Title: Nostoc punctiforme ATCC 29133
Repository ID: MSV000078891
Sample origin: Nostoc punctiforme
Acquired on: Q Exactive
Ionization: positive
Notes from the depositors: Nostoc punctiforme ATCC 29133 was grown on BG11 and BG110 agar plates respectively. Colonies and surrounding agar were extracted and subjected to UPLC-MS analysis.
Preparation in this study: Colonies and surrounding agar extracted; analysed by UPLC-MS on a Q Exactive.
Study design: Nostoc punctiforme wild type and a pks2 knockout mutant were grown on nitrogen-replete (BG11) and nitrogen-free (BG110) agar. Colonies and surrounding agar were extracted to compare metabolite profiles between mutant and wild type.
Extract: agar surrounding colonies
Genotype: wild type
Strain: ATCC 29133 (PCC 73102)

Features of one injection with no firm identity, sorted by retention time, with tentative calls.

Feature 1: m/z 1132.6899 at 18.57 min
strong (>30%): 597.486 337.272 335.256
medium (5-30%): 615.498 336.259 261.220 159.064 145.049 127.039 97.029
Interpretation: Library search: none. No formula scored well. Low-mass fragments fit 97.029 C5H5O2+.

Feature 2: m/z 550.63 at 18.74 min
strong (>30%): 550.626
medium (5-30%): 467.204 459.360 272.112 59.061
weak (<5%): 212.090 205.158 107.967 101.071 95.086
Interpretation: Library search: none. No formula scored well. Low-mass fragments fit 101.071 C4H9N2O+, 95.086 C7H11+, 59.061 C2H7N2+.

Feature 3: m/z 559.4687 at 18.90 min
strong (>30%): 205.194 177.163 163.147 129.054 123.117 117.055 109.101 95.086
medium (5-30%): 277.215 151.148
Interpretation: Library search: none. No formula scored well. Low-mass fragments fit 123.117 C9H15+, 117.055 C5H9O3+, 109.101 C8H13+, 95.086 C7H11+.

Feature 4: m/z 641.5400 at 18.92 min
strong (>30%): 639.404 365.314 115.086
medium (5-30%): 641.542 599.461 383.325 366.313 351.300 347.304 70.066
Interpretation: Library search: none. No formula scored well. Low-mass fragments fit 115.086 C5H11N2O+, 70.066 C4H8N+.

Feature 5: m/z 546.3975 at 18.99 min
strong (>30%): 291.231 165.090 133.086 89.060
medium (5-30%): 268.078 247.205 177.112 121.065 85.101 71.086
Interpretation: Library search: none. No formula scored well. Low-mass fragments fit 89.060 C4H9O2+, 85.101 C6H13+, 71.086 C5H11+. Possible markers: 89.060 (polyethylene glycol unit).

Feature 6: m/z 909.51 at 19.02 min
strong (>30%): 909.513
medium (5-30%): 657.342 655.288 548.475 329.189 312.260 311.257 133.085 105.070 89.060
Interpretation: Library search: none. No formula scored well. Low-mass fragments fit 105.070 C8H9+, 89.060 C4H9O2+. Possible markers: 89.060 (polyethylene glycol unit).

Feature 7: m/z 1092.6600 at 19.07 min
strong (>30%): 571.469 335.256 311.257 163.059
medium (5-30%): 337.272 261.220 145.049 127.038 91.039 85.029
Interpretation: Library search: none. No formula scored well. Low-mass fragments fit 91.039 C3H7O3+, 85.029 C4H5O2+.

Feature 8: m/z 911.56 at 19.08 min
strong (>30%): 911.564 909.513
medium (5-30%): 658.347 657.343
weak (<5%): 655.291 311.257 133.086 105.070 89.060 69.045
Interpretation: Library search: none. No formula scored well. Low-mass fragments fit 105.070 C8H9+, 89.060 C4H9O2+, 69.045 C3H5N2+.

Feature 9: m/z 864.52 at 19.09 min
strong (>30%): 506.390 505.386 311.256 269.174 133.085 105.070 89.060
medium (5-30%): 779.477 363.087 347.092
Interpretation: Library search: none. No formula scored well. Low-mass fragments fit 105.070 C8H9+, 89.060 C4H9O2+. Possible markers: 89.060 (polyethylene glycol unit).

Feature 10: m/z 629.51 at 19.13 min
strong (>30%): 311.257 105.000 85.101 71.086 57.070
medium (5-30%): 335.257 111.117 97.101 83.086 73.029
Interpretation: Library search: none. No formula scored well. Low-mass fragments fit 111.117 C8H15+, 97.101 C7H13+, 85.101 C6H13+, 83.086 C6H11+, 73.029 C3H5O2+, 71.086 C5H11+, 57.070 C4H9+.

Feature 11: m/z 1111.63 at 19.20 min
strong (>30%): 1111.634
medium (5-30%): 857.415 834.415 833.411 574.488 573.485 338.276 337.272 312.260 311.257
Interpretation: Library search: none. No formula scored well.

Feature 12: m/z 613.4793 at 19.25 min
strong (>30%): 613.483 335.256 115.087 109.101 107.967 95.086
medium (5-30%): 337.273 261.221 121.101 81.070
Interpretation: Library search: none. No formula scored well. Low-mass fragments fit 121.101 C9H13+, 115.087 C5H11N2O+, 109.101 C8H13+, 95.086 C7H11+, 81.070 C6H9+.

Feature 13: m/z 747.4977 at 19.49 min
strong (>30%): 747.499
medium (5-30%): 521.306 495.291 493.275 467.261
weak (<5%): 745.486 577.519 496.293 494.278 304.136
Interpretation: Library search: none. No formula scored well.

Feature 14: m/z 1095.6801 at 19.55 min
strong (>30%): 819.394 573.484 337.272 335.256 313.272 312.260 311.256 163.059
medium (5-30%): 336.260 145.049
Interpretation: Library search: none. No formula scored well.

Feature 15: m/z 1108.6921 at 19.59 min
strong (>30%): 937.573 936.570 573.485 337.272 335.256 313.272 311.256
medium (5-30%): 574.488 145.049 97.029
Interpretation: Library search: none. No formula scored well. Low-mass fragments fit 97.029 C5H5O2+.

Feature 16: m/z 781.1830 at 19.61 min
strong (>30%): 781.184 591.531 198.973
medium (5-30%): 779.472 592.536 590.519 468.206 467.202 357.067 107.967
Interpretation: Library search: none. No formula scored well.

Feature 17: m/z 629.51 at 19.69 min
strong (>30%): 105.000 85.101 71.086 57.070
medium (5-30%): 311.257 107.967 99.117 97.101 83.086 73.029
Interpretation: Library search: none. No formula scored well. Low-mass fragments fit 99.117 C7H15+, 97.101 C7H13+, 85.101 C6H13+, 83.086 C6H11+, 73.029 C3H5O2+, 71.086 C5H11+, 57.070 C4H9+.

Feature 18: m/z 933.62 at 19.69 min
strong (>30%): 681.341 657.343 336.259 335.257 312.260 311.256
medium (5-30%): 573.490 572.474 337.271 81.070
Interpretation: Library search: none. No formula scored well. Low-mass fragments fit 81.070 C6H9+.

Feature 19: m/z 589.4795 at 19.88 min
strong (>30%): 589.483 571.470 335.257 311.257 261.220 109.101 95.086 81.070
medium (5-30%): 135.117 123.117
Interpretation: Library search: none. No formula scored well. Low-mass fragments fit 135.117 C10H15+, 123.117 C9H15+, 109.101 C8H13+, 95.086 C7H11+, 81.070 C6H9+.

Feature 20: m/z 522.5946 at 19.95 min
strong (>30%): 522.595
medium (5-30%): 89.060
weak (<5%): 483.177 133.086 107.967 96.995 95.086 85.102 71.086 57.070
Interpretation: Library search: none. No formula scored well. Low-mass fragments fit 95.086 C7H11+, 89.060 C4H9O2+, 85.102 C6H13+, 71.086 C5H11+, 57.070 C4H9+. Possible markers: 89.060 (polyethylene glycol unit).

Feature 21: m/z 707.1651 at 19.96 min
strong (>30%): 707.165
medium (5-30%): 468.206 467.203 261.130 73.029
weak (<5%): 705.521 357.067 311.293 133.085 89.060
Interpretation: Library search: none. No formula scored well. Low-mass fragments fit 89.060 C4H9O2+, 73.029 C3H5O2+. Possible markers: 89.060 (polyethylene glycol unit).

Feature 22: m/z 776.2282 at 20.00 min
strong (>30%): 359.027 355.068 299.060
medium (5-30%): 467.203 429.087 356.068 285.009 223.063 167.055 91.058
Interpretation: Likely siloxane background ion. (p = 0.95)

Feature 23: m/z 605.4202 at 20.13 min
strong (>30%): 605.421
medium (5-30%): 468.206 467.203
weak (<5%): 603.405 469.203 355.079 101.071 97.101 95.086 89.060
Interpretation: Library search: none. No formula scored well. Low-mass fragments fit 101.071 C4H9N2O+, 97.101 C7H13+, 95.086 C7H11+, 89.060 C4H9O2+.

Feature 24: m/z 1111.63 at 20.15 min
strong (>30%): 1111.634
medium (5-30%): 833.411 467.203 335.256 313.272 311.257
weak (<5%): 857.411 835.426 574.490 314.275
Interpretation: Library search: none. No formula scored well.

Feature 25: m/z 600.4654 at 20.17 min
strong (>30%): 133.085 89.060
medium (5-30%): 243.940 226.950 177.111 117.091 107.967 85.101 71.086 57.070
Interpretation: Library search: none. No formula scored well. Low-mass fragments fit 89.060 C4H9O2+, 85.101 C6H13+, 71.086 C5H11+, 57.070 C4H9+. Possible markers: 89.060 (polyethylene glycol unit).

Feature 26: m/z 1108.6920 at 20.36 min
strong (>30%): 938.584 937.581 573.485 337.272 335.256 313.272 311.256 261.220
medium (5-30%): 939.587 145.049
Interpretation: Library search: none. No formula scored well.

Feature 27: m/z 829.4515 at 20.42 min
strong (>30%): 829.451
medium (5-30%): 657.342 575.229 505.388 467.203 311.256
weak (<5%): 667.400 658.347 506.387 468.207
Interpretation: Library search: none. No formula scored well.

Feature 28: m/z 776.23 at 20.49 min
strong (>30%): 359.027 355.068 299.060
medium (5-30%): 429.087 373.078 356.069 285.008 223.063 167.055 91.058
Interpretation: Likely siloxane background ion. (p = 0.95)

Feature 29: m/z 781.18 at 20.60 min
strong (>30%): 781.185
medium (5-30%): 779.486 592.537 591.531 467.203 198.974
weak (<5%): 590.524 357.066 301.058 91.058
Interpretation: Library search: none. No formula scored well.

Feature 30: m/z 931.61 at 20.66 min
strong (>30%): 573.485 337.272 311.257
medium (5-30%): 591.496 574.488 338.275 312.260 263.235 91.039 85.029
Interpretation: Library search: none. No formula scored well. Low-mass fragments fit 91.039 C3H7O3+, 85.029 C4H5O2+.

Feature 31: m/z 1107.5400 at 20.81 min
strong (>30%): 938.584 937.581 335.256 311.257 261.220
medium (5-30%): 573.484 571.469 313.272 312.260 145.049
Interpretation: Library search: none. No formula scored well.

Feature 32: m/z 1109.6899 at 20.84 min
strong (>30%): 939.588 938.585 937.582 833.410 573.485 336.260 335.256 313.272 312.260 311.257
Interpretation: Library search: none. No formula scored well.

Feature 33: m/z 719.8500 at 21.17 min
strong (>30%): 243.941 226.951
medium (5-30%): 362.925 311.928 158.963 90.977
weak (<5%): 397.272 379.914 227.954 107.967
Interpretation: Reads as salt cluster ion (C9H9NO21Na11+). (p = 0.83)

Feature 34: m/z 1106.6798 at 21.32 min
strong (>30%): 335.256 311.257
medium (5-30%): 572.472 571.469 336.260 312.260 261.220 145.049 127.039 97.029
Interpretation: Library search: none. No formula scored well. Low-mass fragments fit 97.029 C5H5O2+.
